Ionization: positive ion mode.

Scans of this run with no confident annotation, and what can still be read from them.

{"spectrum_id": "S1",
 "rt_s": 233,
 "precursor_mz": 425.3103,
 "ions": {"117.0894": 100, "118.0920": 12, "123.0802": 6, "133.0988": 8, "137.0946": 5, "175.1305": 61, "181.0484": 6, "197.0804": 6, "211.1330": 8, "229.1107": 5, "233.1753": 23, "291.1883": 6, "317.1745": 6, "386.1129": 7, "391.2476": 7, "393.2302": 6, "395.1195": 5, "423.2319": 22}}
Tentative composition C21H45O8+. Some main peaks are unassigned, so the spectrum may be mixed.

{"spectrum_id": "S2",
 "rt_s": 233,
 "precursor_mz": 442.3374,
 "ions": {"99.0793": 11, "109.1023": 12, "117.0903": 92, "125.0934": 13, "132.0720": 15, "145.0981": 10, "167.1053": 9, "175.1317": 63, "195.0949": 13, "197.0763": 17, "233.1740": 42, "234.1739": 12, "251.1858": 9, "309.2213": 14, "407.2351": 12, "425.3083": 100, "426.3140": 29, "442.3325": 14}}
[M+NH4]+ of C21H44O8; best candidate, uncertain: PPG (7), CC(O)COC(C)COC(C)COC(C)COC(C)COC(C)COC(C)CO. Likely class: Organooxygen compounds.
Structure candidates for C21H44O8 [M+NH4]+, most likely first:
  PPG (7), CC(O)COC(C)COC(C)COC(C)COC(C)COC(C)COC(C)CO (0.52)
  CC(O)COCC(C)OCC(C)OCC(C)OCC(C)OCC(C)OCC(C)O (0.06)
  none of these (0.42)
Annotated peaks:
  m/z 99.0793 C6H11O+
  m/z 117.0903 C6H13O2+
  m/z 175.1317 C9H19O3+
  m/z 233.1740 C12H25O4+
  m/z 251.1858 C12H27O5+
  m/z 425.3083 C21H45O8+ loss of NH3
  m/z 442.3325 precursor

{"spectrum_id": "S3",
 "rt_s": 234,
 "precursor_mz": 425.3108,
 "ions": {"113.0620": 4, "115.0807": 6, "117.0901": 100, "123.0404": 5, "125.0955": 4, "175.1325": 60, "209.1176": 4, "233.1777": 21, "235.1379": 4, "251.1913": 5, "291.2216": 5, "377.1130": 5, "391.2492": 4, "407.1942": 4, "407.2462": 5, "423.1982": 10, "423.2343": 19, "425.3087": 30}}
[M+H]+ of C21H44O8, probably PPG (7), CC(O)COC(C)COC(C)COC(C)COC(C)COC(C)COC(C)CO. Likely class: Organooxygen compounds.
Structure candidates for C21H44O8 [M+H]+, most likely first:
  PPG (7), CC(O)COC(C)COC(C)COC(C)COC(C)COC(C)COC(C)CO (0.82)
  CC(O)COCC(C)OCC(C)OCC(C)OCC(C)OCC(C)OCC(C)O (0.09)
  none of these (0.09)
Annotated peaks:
  m/z 117.0901 C6H13O2+
  m/z 125.0955 C8H13O+
  m/z 175.1325 C9H19O3+
  m/z 425.3087 precursor

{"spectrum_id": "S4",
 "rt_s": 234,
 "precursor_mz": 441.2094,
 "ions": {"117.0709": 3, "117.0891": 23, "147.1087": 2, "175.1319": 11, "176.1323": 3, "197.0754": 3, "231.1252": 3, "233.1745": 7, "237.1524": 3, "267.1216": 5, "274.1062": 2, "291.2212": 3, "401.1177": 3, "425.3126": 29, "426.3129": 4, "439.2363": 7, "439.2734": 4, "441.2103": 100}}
Tentative composition C20H34NaO9+. This ion alone may not settle the call.

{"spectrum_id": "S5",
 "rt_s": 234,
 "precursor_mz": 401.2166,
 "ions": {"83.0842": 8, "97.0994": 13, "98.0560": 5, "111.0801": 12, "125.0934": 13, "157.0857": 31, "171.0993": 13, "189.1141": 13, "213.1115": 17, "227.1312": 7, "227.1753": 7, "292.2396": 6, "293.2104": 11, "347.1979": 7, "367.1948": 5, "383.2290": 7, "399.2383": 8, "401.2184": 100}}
Tentative composition C20H33O8+.

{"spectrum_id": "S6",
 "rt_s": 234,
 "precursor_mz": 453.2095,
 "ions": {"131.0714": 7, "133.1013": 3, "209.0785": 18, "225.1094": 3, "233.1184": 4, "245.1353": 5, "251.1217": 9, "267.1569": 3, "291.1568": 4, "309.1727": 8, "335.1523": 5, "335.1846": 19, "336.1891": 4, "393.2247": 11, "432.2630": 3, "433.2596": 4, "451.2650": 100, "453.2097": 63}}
Tentative composition C21H34NaO9+. This ion alone may not settle the call.

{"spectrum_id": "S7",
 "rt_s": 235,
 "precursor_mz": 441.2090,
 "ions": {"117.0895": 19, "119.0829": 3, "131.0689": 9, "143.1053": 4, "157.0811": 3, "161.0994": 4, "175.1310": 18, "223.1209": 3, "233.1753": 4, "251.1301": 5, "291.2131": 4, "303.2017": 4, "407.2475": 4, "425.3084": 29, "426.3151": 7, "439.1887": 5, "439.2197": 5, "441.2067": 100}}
Tentative composition C20H34NaO9+. This ion alone may not settle the call.

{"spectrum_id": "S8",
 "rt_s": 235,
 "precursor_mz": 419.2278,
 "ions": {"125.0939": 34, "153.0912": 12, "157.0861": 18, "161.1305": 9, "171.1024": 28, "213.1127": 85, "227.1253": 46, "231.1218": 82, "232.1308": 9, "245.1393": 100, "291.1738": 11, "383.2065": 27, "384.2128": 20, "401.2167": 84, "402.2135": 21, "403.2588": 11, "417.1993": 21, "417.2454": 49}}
Tentative composition C21H31N4O5+. A better scan would help confirm this.
Annotated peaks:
  m/z 153.0912 C9H13O2+
  m/z 157.0861 C8H13O3+
  m/z 213.1127 C12H13N4+
  m/z 227.1253 C10H17N3O3+•
  m/z 231.1218 C11H19O5+
  m/z 245.1393 C13H17N4O+
  m/z 383.2065 C21H27N4O3+ loss of 2 H2O
  m/z 401.2167 C21H29N4O4+ loss of H2O

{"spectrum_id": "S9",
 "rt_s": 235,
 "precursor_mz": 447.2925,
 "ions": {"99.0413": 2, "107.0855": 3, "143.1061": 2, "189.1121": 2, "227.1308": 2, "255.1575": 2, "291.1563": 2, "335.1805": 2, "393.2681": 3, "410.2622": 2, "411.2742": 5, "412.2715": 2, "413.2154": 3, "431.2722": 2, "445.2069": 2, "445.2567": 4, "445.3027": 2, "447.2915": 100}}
Tentative composition C21H44NaO8+. This ion alone may not settle the call.

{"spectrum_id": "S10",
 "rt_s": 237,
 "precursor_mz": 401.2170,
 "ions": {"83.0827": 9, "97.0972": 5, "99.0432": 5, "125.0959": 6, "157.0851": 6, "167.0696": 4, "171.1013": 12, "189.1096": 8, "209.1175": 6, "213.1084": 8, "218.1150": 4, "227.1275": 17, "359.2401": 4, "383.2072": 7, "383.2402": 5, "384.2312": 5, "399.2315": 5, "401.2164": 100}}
Tentative composition C20H33O8+.

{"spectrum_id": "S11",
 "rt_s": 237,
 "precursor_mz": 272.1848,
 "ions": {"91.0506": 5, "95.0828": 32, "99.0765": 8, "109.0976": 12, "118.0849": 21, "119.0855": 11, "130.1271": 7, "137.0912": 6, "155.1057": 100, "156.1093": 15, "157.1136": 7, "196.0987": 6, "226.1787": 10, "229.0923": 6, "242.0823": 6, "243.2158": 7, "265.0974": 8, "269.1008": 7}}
Tentative composition C14H26NO4+. Likely class: Carboxylic acids and derivatives.
Annotated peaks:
  m/z 119.0855 C9H11+
  m/z 155.1057 C9H15O2+
  m/z 226.1787 C13H24NO2+ loss of CH2O2

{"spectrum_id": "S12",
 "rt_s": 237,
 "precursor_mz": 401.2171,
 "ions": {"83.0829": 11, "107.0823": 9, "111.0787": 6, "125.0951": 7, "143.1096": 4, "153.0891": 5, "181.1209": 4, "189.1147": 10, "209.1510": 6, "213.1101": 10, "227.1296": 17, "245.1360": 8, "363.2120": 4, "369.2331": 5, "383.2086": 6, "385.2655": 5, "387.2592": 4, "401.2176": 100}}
The ion is C20H33O8+. A better scan would help confirm this.

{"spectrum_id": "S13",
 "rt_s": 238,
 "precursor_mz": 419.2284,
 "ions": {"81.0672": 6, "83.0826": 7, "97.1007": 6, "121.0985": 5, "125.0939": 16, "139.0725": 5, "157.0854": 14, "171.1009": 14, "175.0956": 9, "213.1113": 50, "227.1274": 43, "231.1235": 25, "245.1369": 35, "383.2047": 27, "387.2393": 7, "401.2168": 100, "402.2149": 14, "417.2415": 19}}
Tentative composition C20H35O9+.
Annotated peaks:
  m/z 97.1007 C7H13+
  m/z 157.0854 C8H13O3+
  m/z 171.1009 C9H15O3+
  m/z 175.0956 C8H15O4+
  m/z 213.1113 C11H17O4+
  m/z 227.1274 C12H19O4+
  m/z 245.1369 C12H21O5+
  m/z 383.2047 C20H31O7+ loss of 2 H2O
  m/z 401.2168 C20H33O8+ loss of H2O

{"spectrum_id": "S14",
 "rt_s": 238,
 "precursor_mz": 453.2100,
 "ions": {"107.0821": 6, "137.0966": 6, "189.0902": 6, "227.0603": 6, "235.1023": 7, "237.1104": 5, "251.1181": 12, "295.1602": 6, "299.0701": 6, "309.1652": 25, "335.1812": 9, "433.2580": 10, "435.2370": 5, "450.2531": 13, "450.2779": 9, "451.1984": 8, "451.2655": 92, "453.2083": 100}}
Tentative composition C21H34NaO9+. This ion alone may not settle the call.

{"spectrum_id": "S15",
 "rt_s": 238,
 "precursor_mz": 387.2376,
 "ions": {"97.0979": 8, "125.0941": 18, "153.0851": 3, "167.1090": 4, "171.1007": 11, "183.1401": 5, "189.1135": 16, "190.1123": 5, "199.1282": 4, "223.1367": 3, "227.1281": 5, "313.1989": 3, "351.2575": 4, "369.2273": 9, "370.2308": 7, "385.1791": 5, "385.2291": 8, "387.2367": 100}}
Tentative composition C20H35O7+.

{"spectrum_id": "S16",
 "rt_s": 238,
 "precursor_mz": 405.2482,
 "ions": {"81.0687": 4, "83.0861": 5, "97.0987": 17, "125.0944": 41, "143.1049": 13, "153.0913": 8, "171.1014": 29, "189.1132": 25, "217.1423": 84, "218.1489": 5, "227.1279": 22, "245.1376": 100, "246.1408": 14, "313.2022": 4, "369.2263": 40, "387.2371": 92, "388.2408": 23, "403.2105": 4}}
Tentative composition C20H37O8+.
Annotated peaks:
  m/z 81.0687 C6H9+
  m/z 83.0861 C6H11+
  m/z 153.0913 C9H13O2+
  m/z 171.1014 C9H15O3+
  m/z 217.1423 C11H21O4+
  m/z 227.1279 C12H19O4+
  m/z 245.1376 C12H21O5+
  m/z 369.2263 C20H33O6+ loss of 2 H2O
  m/z 387.2371 C20H35O7+ loss of H2O

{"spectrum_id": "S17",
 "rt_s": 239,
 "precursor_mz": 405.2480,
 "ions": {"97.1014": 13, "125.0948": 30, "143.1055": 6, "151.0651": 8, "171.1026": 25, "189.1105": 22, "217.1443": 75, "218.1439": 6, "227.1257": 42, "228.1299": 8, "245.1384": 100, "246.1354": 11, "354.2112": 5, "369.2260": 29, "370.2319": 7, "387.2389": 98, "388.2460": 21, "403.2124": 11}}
Tentative composition C20H37O8+. A better scan would help confirm this.

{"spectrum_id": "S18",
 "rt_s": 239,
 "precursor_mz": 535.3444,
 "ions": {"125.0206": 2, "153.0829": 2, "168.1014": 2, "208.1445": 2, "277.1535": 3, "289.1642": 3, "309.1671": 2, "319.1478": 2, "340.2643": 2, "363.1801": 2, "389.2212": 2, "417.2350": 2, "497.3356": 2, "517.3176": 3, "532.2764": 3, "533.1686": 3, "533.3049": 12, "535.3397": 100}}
No annotation.

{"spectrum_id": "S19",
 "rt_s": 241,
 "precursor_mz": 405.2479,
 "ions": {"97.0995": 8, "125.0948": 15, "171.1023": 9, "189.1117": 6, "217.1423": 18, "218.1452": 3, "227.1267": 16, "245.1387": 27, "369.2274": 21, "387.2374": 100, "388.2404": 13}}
Tentative composition C20H37O8+.
Annotated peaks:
  m/z 189.1117 C9H17O4+
  m/z 217.1423 C11H21O4+
  m/z 227.1267 C12H19O4+
  m/z 245.1387 C12H21O5+
  m/z 369.2274 C20H33O6+ loss of 2 H2O
  m/z 387.2374 C20H35O7+ loss of H2O

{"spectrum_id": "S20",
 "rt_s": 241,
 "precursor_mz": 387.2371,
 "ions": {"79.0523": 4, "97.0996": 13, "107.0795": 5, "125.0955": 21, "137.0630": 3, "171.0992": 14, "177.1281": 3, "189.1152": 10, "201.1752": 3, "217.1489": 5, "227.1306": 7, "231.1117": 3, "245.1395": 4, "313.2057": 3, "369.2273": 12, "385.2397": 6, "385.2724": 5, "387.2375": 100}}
Tentative composition C20H35O7+.

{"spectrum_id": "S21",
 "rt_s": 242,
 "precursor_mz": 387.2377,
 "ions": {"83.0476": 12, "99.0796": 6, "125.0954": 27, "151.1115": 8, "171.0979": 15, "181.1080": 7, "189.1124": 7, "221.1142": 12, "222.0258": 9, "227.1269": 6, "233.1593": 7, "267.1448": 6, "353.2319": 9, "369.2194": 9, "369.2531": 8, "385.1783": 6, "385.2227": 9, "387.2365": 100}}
The ion is C20H35O7+. A better scan would help confirm this.

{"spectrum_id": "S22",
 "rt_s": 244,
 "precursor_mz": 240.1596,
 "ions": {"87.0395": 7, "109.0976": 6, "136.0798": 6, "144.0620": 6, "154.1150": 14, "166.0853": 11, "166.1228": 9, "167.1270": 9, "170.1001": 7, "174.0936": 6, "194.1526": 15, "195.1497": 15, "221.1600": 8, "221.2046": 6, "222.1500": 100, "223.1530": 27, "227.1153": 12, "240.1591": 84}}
Tentative composition C13H22NO3+.

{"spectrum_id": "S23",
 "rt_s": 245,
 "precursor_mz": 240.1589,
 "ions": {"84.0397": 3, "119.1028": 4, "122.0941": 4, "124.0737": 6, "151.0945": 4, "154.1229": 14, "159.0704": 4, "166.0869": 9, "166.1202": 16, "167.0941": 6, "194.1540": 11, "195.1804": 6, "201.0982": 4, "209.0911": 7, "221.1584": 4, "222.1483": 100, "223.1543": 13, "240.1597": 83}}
Ion C13H22NO3+, likely [M+H]+ of C13H21NO3; structure open.
Structure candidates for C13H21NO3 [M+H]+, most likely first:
  CC(C)CN(C)CC(O)c1ccc(O)c(O)c1 (0.10)
  none of these (0.90)
Annotated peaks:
  m/z 154.1229 C9H16NO+ loss of C4H6O2
  m/z 194.1540 C12H20NO+ loss of CH2O2
  m/z 222.1483 C13H20NO2+ loss of H2O
  m/z 240.1597 precursor

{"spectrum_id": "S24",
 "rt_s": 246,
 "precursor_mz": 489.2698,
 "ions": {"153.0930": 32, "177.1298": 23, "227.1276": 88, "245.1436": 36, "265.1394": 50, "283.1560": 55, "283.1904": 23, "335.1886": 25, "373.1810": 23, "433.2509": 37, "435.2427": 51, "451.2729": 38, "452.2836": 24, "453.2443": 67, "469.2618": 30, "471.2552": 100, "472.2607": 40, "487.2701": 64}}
Tentative composition C24H41O10+. A better scan would help confirm this.

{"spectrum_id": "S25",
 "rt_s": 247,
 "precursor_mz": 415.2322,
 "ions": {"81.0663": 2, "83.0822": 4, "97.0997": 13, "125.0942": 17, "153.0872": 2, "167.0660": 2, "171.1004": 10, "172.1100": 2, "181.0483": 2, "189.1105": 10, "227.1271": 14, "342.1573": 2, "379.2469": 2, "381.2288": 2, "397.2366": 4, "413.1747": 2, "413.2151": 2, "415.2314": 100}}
Tentative composition C21H35O8+. This ion alone may not settle the call.
